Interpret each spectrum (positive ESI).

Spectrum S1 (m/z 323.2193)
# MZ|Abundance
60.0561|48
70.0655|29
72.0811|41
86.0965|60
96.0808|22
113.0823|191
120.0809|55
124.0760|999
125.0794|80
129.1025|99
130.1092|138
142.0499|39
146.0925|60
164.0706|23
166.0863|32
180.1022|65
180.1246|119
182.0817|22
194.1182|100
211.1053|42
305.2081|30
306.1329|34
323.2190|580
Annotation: Formula candidates: C15H27N6O2+ 0.77. If right, neutral C15H26N6O2, [M+H]+. If C15H27N6O2+: fragments: 194.1182 C11H16NO2+, 180.1246 C8H14N5+, 180.1022 C10H14NO2+, 146.0925 C5H12N3O2+, 129.1025 C6H13N2O+, 124.0760 C7H10NO+, 120.0809 C8H10N+, 113.0823 C4H9N4+, 86.0965 C5H12N+, 72.0811 C4H10N+. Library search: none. RT = 2.5 min

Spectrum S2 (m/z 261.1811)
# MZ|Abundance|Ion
56.0499|68|C3H6N+
74.0603|284|C3H8NO+ (loss of C9H17NO3)
84.0446|66|C4H6NO+ (loss of C8H19NO3)
86.0966|603|C5H12N+ (loss of C7H13NO4)
91.0542|71|C7H7+ (loss of C5H18N2O4)
91.8887|78|
97.0649|67|C6H9O+ (loss of C6H16N2O3)
119.0858|464|C9H11+ (loss of C3H14N2O4)
120.0893|162|
121.1013|282|C9H13+ (loss of C3H12N2O4)
125.0601|68|C7H9O2+ (loss of C5H16N2O2)
130.1092|67|
133.1015|178|C10H13+ (loss of C2H12N2O4)
151.1119|84|C10H15O+ (loss of C2H10N2O3)
160.1333|932|C8H18NO2+ (loss of C4H7NO2)
161.0961|302|C11H13O+ (loss of CH12N2O3)
161.1366|86|
162.0997|93|
162.1273|79|C11H16N+ (loss of CH9NO4)
163.1119|111|C11H15O+ (loss of CH10N2O3)
165.0912|497|C10H13O2+ (loss of C2H12N2O2)
166.0945|220|
179.1070|999|C11H15O2+ (loss of CH10N2O2)
180.1102|387|
181.1226|118|C11H17O2+ (loss of CH8N2O2)
187.1445|264|C9H19N2O2+ (loss of C3H6O2)
189.0913|183|
191.1072|76|
201.1027|81|
207.1018|356|
208.1052|166|
225.1123|490|
226.1156|234|
227.1277|277|
243.1234|122|
261.1803|113|C12H25N2O4+ precursor
Annotation: The ion is C12H25N2O4+. A better scan would help confirm this. RT = 2.6 min

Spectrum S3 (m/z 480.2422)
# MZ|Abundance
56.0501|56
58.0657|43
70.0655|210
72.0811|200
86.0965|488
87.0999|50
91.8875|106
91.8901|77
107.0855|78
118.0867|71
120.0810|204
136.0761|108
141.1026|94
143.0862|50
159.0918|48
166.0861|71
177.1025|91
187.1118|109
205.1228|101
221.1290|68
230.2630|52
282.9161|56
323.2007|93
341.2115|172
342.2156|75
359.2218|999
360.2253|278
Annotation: Fragments with one fitting formula: 141.1026 C7H13N2O+, 136.0761 C8H10NO+, 120.0810 C8H10N+, 118.0867 C5H12NO2+, 107.0855 C8H11+, 86.0965 C5H12N+, 72.0811 C4H10N+, 70.0655 C4H8N+, 56.0501 C3H6N+. Possible markers: 120.0810 (phenylalanine immonium), 86.0965 (leucine or isoleucine immonium), 70.0655 (proline immonium). No formula scored well. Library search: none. RT = 2.9 min

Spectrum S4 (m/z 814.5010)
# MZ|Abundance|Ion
73.0287|20|
83.0492|27|
87.0441|130|C4H7O2+
89.0598|999|C4H9O2+
90.0631|52|
91.8873|20|
99.0442|32|
101.0599|98|C5H9O2+
131.0705|44|C6H11O3+
133.0862|775|C6H13O3+
134.0895|25|
144.1088|21|
145.0863|59|C7H13O3+
175.0971|28|
177.1123|153|C8H17O4+
189.1121|24|
197.0099|21|
253.0735|21|
794.1990|23|
810.5377|22|
Annotation: Ion C35H76NO19+, likely [M+NH4]+ of C35H72O19; structure open. RT = 2.9 min.
Candidates for C35H72O19 [M+NH4]+, with the chance of each: OCCOCCOCCOCCOCCOCCOCCOCCOCCOCCOCCOCCOCCOCCOCCOCCOCC(O)CO (in silico) (0.08) | OCCOCCOCCOCCOCC(COCCOCCOCCO)(COCCOCCOCCOCCO)COCCOCCOCCOCCO (0.05) | not listed (0.87)

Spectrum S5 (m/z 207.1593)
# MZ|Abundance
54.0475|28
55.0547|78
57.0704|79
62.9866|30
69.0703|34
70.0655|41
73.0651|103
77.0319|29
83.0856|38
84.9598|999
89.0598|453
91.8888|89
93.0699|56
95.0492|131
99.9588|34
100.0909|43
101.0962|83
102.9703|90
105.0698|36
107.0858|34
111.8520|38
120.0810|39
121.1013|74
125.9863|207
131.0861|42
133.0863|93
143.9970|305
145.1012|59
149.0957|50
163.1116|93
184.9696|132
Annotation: The ion is C10H23O4+. Some main peaks are unassigned, so the spectrum may be mixed. RT = 3.0 min

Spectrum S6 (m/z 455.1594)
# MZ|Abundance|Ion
86.0967|61|C5H12N+
89.0598|24|
141.0219|36|
180.0807|79|C13H10N+
190.0659|39|
192.0815|57|C14H10N+
205.0768|21|
206.0846|64|
207.0920|999|C14H11N2+
208.0952|107|
223.0865|159|C14H11N2O+
235.0977|227|C14H11N4+
236.1014|38|
251.0925|35|
258.1032|40|
259.0869|26|
294.1032|61|C20H12N3+ (loss of C2H12ClN3O3)
295.1067|21|
303.1241|24|
311.1293|68|C20H15N4+ (loss of C2H9ClN2O3)
332.0963|21|
347.1056|116|C20H16ClN4+ (loss of C2H8N2O3)
375.1118|92|C20H16ClN6+ (loss of C2H8O3)
376.1172|35|
377.1102|30|
391.1341|34|
401.1714|22|
Annotation: Ion C22H24ClN6O3+, likely [M+H]+ of C22H23ClN6O3; structure open. Class: Azoles. RT = 3.2 min.
Candidates for C22H23ClN6O3 [M+H]+, with the chance of each: CC(O)CC(O)c1nc(Cl)c(CO)n1Cc1ccc(-c2ccccc2-c2nn[nH]n2)cc1 (in silico) (0.17) | not listed (0.83)

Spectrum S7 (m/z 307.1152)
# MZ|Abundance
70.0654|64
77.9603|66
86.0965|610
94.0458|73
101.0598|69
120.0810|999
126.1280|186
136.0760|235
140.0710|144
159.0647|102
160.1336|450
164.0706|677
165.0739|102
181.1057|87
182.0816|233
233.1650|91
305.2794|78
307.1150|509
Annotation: Fragments with one fitting formula: 160.1336 C8H18NO2+, 140.0710 C7H10NO2+, 136.0760 C8H10NO+, 126.1280 C8H16N+, 120.0810 C8H10N+, 101.0598 C5H9O2+, 86.0965 C5H12N+, 70.0654 C4H8N+. Possible markers: 136.0760 (tyrosine immonium), 120.0810 (phenylalanine immonium), 86.0965 (leucine or isoleucine immonium). Formula candidates: C12H23N2O3S2+ 0.13. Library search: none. RT = 3.3 min

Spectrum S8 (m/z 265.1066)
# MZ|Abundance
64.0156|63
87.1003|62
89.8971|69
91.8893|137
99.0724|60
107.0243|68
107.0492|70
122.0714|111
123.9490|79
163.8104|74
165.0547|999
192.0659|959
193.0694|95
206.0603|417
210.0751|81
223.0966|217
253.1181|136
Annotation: Tentative composition C14H17O5+. A better scan would help confirm this. Some main peaks are unassigned, so the spectrum may be mixed. RT = 3.4 min

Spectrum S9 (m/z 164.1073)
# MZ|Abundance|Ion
54.0191|20|
57.0704|19|
59.0770|21|
62.9820|23|
71.0494|28|
81.0700|29|
89.0599|22|
90.0629|24|
93.9110|22|
94.0652|937|C6H8N+ (loss of C4H6O)
95.0685|70|
96.0863|23|
100.0244|90|
105.0700|27|
107.0856|23|
113.9640|25|
118.0353|28|
119.0857|40|C9H11+ (loss of CH3NO)
120.0810|136|C8H10N+ (loss of C2H4O)
123.0807|37|
124.0872|100|
136.0761|24|
140.9823|22|
141.0256|23|
141.9791|37|
142.9672|29|
142.9781|43|
155.9290|22|
164.1072|999|C10H14NO+ precursor
Annotation: Tentative composition C10H14NO+. May be an in-source fragment. RT = 3.4 min

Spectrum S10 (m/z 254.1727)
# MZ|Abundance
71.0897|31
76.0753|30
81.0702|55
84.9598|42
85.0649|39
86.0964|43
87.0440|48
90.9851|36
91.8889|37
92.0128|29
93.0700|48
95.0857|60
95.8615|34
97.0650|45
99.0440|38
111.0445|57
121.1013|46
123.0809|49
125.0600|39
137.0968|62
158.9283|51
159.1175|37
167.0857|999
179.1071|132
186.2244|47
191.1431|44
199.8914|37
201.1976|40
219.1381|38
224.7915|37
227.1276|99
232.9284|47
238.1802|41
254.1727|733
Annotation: The ion is C12H25NNaO3+. This ion alone may not settle the call. Some main peaks are unassigned, so the spectrum may be mixed. RT = 3.5 min

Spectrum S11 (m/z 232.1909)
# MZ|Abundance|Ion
57.0704|95|C4H9+ (loss of C8H17NO3)
70.0655|85|C4H8N+ (loss of C8H18O3)
88.0758|525|C4H10NO+ (loss of C8H16O2)
89.0791|24|
91.8884|24|
95.0855|27|
97.0649|33|
106.0864|999|C4H12NO2+ (loss of C8H14O)
107.0897|38|
109.1013|31|
127.1122|38|
164.9301|41|
171.1381|200|C10H19O2+ (loss of C2H7NO)
172.1420|20|
213.1683|38|
214.1802|31|
232.1909|122|C12H26NO3+ precursor
Annotation: Likely N,N-bis(2-hydroxyethyl)octanamide, CCCCCCCC(=O)N(CCO)CCO (C12H25NO3, [M+H]+). Class: Fatty Acyls. RT = 3.5 min.
Candidates for C12H25NO3 [M+H]+, with the chance of each: N,N-bis(2-hydroxyethyl)octanamide, CCCCCCCC(=O)N(CCO)CCO (0.77) | not listed (0.23)

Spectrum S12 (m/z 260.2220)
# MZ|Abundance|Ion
57.0705|36|
70.0655|79|C4H8N+ (loss of C10H22O3)
71.0859|22|
81.0702|35|
88.0758|539|C4H10NO+ (loss of C10H20O2)
90.9767|72|
91.8892|21|
95.0858|34|
106.0864|999|C4H12NO2+ (loss of C10H18O)
107.0899|50|
109.0651|26|
199.1697|204|C12H23O2+ (loss of C2H7NO)
200.1733|24|
242.2122|29|
260.2219|169|C14H30NO3+ precursor
Annotation: Likely N,N-bis(2-hydroxyethyl)decanamide, CCCCCCCCCC(=O)N(CCO)CCO (C14H29NO3, [M+H]+). Class: Fatty Acyls. RT = 4.2 min.
Candidates for C14H29NO3 [M+H]+, with the chance of each: N,N-bis(2-hydroxyethyl)decanamide, CCCCCCCCCC(=O)N(CCO)CCO (0.76) | not listed (0.24)

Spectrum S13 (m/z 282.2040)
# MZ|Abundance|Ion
57.0704|48|C4H9+
69.0702|64|C5H9+
71.9460|58|
83.0860|50|C6H11+ (loss of C8H18NNaO3)
89.0598|123|
95.0856|78|C7H11+ (loss of C7H18NNaO3)
97.1015|77|C7H13+ (loss of C7H16NNaO3)
107.0856|75|C8H11+ (loss of C6H18NNaO3)
109.1014|100|C8H13+ (loss of C6H16NNaO3)
133.0866|60|
135.1171|79|C10H15+ (loss of C4H14NNaO3)
137.0964|63|C9H13O+ (loss of C5H16NNaO2)
192.8027|51|
222.1695|56|
282.2040|999|C14H29NNaO3+ precursor
Annotation: Likely N,N-bis(2-hydroxyethyl)decanamide, CCCCCCCCCC(=O)N(CCO)CCO (C14H29NO3, [M+Na]+). This ion alone may not settle the call. RT = 4.2 min

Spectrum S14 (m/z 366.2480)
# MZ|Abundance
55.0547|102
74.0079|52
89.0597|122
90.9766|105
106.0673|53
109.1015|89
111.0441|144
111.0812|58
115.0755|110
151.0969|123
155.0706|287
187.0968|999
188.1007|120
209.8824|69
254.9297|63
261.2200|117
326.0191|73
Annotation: Fragments with one fitting formula: 155.0706 C8H11O3+, 151.0969 C6H15O4+, 115.0755 C6H11O2+, 111.0441 C6H7O2+, 109.1015 C8H13+, 89.0597 C4H9O2+, 55.0547 C4H7+. Formula candidates: C17H36NO7+ 0.42. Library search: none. RT = 4.6 min

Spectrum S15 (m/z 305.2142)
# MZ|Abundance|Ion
52.0487|58|
55.0547|71|C4H7+
69.0702|252|C5H9+
73.0650|81|C4H9O+
77.0509|68|
81.0700|167|C6H9+
83.0856|158|C6H11+
85.0650|65|C5H9O+
87.9651|63|
89.0596|59|
90.9767|487|
93.0701|78|C7H9+
95.0856|147|C7H11+
96.0207|57|
97.0648|80|C6H9O+
107.0704|76|C4H11O3+ (loss of C12H22S)
107.0858|72|C8H11+ (loss of C8H22O3S)
109.1013|150|C8H13+ (loss of C8H20O3S)
111.0441|98|C6H7O2+ (loss of C10H26OS)
119.0483|64|
121.1014|153|C9H13+ (loss of C7H20O3S)
151.0755|222|
180.1023|230|
256.1924|72|
287.2042|999|C16H31O2S+ (loss of H2O)
288.2068|192|
Annotation: Tentative composition C16H33O3S+. RT = 4.7 min

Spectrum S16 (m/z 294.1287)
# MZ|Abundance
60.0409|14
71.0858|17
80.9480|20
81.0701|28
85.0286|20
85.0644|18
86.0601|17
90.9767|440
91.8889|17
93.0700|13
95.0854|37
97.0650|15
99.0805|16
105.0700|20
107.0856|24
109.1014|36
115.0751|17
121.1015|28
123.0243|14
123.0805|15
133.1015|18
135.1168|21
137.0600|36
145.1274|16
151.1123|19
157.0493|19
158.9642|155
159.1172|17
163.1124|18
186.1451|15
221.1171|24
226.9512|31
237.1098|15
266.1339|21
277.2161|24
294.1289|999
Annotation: Fragments with one fitting formula: 137.0600 C8H9O2+, 121.1015 C9H13+, 109.1014 C8H13+, 107.0856 C8H11+, 95.0854 C7H11+, 81.0701 C6H9+. No formula scored well. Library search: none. RT = 4.7 min
